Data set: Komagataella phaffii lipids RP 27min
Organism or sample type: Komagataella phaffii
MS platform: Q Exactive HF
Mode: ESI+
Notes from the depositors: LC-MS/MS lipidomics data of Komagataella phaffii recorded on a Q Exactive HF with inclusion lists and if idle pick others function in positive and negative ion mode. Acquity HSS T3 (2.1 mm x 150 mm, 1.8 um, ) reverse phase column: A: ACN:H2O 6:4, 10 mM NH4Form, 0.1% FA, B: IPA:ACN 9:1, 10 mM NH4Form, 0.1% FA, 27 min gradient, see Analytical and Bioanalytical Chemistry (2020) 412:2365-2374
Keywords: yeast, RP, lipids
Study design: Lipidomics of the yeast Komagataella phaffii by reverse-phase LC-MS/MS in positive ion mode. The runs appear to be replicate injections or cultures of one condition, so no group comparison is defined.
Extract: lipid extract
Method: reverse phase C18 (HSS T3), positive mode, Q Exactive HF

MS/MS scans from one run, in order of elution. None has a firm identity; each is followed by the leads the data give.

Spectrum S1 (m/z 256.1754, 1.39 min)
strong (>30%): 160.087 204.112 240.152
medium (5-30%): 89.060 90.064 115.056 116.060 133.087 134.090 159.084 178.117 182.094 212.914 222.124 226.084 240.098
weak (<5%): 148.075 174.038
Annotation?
No confident match or formula.

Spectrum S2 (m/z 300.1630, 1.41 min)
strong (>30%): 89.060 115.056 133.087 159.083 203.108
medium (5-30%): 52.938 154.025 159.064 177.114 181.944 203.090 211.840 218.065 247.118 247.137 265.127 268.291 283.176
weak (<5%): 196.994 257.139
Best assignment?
By mass alone: 133.087 C6H13O3+, 89.060 C4H9O2+. Often a marker: 133.087 (polyethylene glycol unit), 89.060 (polyethylene glycol unit); isomers are possible.

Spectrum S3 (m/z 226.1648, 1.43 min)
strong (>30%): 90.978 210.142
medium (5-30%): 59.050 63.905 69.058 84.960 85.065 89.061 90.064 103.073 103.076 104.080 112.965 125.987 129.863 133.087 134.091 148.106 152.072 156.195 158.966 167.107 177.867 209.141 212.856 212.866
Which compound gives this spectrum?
Main product ions: 133.087 C6H13O3+, 103.076 C5H11O2+, 89.061 C4H9O2+, 85.065 C5H9O+. Ion formula probably C9H24NO5+. Some main peaks are unassigned, so the spectrum may be mixed.

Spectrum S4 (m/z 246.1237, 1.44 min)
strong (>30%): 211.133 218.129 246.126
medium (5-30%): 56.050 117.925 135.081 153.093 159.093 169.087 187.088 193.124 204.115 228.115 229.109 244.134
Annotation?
Mass differences fit H2O to 228.115. Ion formula probably C13H16N3O2+. This spectrum alone may not be enough to confirm it.

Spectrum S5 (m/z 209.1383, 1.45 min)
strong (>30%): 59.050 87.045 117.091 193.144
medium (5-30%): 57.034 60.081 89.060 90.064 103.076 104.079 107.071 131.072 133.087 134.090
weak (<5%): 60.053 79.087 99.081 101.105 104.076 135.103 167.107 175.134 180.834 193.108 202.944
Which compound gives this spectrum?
Tentatively COCCOCCOCCOCCO (C9H20O5, [M+H]+). This spectrum alone may not be enough to confirm it. (p = 0.54).
Chance of each structure for C9H20O5 [M+H]+: COCCOCCOCCOCCO: 54%; none of these: 46%

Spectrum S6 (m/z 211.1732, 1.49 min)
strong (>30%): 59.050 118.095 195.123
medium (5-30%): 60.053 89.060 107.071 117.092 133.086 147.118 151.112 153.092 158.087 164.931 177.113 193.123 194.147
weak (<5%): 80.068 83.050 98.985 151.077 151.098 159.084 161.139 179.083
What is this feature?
Unassigned.

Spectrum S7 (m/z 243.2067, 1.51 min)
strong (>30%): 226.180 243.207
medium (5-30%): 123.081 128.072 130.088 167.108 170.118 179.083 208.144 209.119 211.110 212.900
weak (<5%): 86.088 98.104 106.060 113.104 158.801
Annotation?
By mass alone: 130.088 C6H12NO2+, 128.072 C6H10NO2+.

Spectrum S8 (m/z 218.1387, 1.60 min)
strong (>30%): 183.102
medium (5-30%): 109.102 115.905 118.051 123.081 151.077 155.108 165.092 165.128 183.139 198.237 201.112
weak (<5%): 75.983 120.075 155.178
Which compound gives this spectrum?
Ion formula probably C10H20NO4+. This spectrum alone may not be enough to confirm it.
